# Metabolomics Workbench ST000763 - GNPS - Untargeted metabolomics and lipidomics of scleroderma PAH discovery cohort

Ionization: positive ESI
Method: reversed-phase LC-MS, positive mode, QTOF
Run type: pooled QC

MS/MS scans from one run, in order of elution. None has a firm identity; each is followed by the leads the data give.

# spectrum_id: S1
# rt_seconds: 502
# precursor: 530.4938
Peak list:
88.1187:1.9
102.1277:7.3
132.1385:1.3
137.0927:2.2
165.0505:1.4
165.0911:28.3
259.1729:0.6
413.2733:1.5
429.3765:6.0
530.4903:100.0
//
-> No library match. Candidate ion formulas, none certain: C35H64NO2+ (score 0.55, explains 50%). Top candidate: [M+H]+ of C35H63NO2. Low-mass fragments fit 102.1277 C6H16N+.

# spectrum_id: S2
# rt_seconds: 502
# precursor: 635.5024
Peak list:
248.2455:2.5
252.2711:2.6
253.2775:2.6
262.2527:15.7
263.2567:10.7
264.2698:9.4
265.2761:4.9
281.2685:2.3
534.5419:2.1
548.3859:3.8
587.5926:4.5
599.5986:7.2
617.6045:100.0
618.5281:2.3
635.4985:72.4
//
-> Best ion formula, uncertain: C37H72KO5+. Another ion of the same compound would help confirm this.

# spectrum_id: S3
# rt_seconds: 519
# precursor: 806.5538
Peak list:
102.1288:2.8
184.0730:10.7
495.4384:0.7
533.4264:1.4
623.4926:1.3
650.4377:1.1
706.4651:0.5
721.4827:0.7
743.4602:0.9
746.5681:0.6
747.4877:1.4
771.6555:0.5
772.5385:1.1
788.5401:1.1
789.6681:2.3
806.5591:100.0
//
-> Best ion formula, uncertain: C42H81NO11P+. Confidence 0.56.
